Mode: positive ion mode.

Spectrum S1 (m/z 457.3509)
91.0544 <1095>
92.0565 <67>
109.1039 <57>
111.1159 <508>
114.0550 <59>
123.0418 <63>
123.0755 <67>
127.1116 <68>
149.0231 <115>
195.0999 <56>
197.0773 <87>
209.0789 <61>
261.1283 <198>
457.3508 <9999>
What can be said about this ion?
Fragments with one fitting formula: 127.1116 C8H15O+, 114.0550 C5H8NO2+, 91.0544 C7H7+. Formula: undetermined. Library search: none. It comes off at 510 s.

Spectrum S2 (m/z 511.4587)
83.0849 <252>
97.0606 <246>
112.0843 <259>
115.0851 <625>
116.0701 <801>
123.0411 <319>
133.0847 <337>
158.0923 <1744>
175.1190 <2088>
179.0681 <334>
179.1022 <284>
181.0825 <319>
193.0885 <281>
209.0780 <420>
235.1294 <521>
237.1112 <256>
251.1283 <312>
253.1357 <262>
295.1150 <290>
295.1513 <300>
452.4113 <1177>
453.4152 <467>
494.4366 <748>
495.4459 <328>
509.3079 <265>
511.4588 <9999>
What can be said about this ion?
Likely formula C29H58N4O3 ([M+H]+, ion C29H59N4O3+). It comes off at 528 s.

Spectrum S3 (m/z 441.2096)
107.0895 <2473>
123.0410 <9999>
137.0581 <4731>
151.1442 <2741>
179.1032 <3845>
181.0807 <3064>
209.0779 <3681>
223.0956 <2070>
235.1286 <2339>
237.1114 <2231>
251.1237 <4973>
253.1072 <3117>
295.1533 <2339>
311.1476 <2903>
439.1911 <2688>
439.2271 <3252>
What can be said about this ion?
Formula: undetermined. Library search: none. It comes off at 557 s.

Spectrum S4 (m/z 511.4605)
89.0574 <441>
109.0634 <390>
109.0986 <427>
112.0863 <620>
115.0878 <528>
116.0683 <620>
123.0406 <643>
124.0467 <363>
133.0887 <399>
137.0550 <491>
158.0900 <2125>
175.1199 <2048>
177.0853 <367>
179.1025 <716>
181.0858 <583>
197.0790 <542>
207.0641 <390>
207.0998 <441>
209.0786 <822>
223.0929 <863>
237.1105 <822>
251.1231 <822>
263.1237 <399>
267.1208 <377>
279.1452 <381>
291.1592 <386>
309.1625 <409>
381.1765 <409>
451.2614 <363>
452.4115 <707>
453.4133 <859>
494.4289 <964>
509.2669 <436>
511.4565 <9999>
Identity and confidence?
Ion formula probably C29H59N4O3+. A better scan would help confirm this. It comes off at 558 s.

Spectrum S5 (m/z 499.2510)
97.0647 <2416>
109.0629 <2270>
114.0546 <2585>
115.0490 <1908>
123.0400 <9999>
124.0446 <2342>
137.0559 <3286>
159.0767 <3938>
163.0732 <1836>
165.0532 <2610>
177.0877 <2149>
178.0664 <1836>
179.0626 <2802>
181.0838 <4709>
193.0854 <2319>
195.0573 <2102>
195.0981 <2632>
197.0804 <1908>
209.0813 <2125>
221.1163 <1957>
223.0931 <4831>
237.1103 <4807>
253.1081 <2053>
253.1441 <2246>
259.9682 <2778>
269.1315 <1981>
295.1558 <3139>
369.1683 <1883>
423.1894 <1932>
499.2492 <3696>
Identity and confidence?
Fragments with one fitting formula: 114.0546 C5H8NO2+, 97.0647 C6H9O+. Formula: undetermined. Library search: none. It comes off at 560 s.

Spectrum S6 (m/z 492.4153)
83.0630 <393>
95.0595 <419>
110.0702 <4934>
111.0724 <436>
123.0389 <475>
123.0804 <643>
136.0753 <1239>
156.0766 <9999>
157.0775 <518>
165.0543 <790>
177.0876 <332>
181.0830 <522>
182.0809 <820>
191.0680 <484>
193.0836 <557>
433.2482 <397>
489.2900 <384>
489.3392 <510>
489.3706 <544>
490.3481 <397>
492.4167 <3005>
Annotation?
Likely formula C29H53N3O3 ([M+H]+, ion C29H54N3O3+). A better scan would help confirm this. Confidence 0.73. It comes off at 562 s.
Fragment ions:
- 492.4167 precursor
- 182.0809 C9H12NO3+
- 165.0543 C9H9O3+
- 156.0766 C6H10N3O2+
- 136.0753 C8H10NO+
- 123.0804 C8H11O+
- 110.0702 C5H8N3+
- 95.0595 C5H7N2+

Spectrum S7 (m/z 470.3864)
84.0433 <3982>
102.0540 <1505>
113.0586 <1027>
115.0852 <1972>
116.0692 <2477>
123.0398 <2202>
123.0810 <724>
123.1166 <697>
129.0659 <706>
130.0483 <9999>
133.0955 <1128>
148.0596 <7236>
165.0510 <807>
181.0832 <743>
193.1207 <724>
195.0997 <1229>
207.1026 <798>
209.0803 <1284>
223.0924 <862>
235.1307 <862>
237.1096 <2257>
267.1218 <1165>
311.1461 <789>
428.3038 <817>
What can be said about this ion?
Fragments with one fitting formula: 129.0659 C5H9N2O2+, 123.1166 C9H15+. Formula: undetermined. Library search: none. It comes off at 563 s.

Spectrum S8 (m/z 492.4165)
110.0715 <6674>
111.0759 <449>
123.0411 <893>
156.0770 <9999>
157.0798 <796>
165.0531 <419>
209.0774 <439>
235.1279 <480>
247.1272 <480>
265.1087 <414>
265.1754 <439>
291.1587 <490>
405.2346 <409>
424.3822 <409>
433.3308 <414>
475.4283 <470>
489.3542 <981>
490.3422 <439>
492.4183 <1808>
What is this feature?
Likely formula C29H53N3O3 ([M+H]+, ion C29H54N3O3+). Class: Carboxylic acids and derivatives. A better scan would help confirm this. Confidence 0.73. It comes off at 570 s.
Fragment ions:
- 492.4183 precursor
- 156.0770 C6H10N3O2+
- 110.0715 C5H8N3+

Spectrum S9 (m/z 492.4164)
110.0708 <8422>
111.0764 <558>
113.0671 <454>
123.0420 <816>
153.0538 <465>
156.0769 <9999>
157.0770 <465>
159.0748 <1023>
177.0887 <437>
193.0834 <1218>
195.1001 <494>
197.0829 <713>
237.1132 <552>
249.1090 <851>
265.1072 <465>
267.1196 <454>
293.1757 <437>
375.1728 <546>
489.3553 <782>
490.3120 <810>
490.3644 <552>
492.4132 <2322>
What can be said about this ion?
Likely CCCCCCCCCCCCCCCCCCCCCCC(=O)NC(Cc1ncc[nH]1)C(=O)O or a close isomer (C29H53N3O3, [M+H]+). Confidence 0.88. It comes off at 572 s.
Fragment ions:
- 492.4132 precursor
- 193.0834 C9H11N3O2+•
- 156.0769 C6H10N3O2+
- 153.0538 C8H9O3+
- 110.0708 C5H8N3+
Structure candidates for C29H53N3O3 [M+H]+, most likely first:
- CCCCCCCCCCCCCCCCCCCCCCC(=O)NC(Cc1ncc[nH]1)C(=O)O, p=0.25
- 3-(1H-imidazol-5-yl)-2-(tricosanoylamino)propanoic acid, CCCCCCCCCCCCCCCCCCCCCCC(=O)NC(Cc1cnc[nH]1)C(=O)O (in silico), p=0.04
- none of these, p=0.71

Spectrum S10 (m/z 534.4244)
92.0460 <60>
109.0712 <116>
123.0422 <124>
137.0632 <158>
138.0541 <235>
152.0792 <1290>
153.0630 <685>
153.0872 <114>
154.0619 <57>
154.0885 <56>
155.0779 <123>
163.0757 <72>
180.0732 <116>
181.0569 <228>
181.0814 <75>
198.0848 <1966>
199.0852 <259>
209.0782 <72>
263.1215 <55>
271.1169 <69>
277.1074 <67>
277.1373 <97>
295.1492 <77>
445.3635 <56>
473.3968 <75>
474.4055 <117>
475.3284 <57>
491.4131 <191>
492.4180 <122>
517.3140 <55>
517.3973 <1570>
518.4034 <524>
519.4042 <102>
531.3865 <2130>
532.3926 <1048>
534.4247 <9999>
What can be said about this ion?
Likely formula C29H57N3O4 ([M+Na]+, ion C29H57N3NaO4+). Class: Carboxylic acids and derivatives. Confidence 0.88. It comes off at 575 s.
Fragment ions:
- 534.4247 precursor
- 517.3973 C29H54N2NaO4+
- 474.4055 C29H52N3O2+
- 198.0848 C6H13N3NaO3+
- 180.0732 C6H11N3NaO2+
- 155.0779 C5H12N2NaO2+
- 153.0872 C4H13N2O4+
- 153.0630 C5H10N2NaO2+
- 152.0792 C5H11N3NaO+
- 138.0541 C7H8NO2+
Structure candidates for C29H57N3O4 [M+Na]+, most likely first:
- 5-(carbamoylamino)-2-(tricosanoylamino)pentanoic acid, CCCCCCCCCCCCCCCCCCCCCCC(=O)NC(CCCNC(N)=O)C(=O)O (in silico), p=0.17
- none of these, p=0.83

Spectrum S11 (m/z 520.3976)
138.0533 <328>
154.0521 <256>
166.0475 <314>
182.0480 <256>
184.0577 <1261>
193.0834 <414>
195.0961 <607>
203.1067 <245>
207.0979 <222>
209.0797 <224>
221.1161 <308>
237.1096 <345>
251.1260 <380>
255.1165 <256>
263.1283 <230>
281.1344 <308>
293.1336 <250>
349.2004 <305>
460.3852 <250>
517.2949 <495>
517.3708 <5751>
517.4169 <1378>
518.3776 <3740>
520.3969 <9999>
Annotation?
Ion formula probably C29H55NNaO5+. A better scan would help confirm this. It comes off at 583 s.

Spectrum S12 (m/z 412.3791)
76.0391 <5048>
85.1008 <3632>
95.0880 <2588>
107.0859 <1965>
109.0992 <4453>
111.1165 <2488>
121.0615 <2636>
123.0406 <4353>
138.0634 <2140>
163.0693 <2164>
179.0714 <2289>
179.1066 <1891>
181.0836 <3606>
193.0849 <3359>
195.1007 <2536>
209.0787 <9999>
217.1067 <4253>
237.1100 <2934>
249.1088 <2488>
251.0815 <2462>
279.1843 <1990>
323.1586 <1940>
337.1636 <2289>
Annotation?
Likely formula C25H49NO3 ([M+H]+, ion C25H50NO3+). Much of the strong signal is not assigned to this ion. It comes off at 601 s.

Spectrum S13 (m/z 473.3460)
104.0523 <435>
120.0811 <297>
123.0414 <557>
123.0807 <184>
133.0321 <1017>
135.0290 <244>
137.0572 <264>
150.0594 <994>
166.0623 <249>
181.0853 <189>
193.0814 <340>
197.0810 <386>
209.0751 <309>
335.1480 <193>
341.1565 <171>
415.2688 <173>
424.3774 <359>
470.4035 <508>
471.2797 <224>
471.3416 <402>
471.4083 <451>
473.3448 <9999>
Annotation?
Fragments with one fitting formula: 123.0807 C8H11O+, 120.0811 C8H10N+. Formula: undetermined. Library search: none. It comes off at 606 s.

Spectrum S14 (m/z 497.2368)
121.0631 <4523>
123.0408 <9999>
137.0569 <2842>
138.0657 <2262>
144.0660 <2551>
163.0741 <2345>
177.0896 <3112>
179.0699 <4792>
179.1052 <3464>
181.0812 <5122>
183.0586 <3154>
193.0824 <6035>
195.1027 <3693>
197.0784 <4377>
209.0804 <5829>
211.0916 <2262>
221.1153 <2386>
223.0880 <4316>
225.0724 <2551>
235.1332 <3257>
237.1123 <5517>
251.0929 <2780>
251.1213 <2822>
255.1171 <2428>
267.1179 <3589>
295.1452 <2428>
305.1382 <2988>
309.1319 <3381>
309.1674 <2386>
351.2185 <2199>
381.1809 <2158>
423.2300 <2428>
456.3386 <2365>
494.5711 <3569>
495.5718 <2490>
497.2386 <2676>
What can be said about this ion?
Ion formula probably C23H38NaO10+. A better scan would help confirm this. It comes off at 606 s.

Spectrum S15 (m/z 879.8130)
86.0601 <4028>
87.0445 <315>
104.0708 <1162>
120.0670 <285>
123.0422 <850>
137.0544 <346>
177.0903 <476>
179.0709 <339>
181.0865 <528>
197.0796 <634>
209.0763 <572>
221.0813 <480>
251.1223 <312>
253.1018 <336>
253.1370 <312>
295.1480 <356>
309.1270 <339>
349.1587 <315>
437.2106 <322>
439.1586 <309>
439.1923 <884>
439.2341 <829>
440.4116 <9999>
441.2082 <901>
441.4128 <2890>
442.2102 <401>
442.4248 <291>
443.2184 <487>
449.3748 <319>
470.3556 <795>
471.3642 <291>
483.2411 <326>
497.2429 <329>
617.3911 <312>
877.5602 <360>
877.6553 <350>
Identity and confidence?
Ion formula probably C54H107N2O6+. A better scan would help confirm this. Confidence 0.87. It comes off at 611 s.
Fragment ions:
- 440.4116 C30H52N2+•
- 221.0813 C12H13O4+
- 197.0796 C10H13O4+
- 177.0903 C11H13O2+
- 104.0708 C4H10NO2+
- 86.0601 C4H8NO+

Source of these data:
Acquired on: maXis
Material: synthetic N-acyl amide mixture from C23:0 fatty acid
Run type: standard
Method: LC-MS/MS positive mode, maXis Q-ToF
Data set: Synthetic mixtures of acyl amides
Keywords: acyl amides, lipid
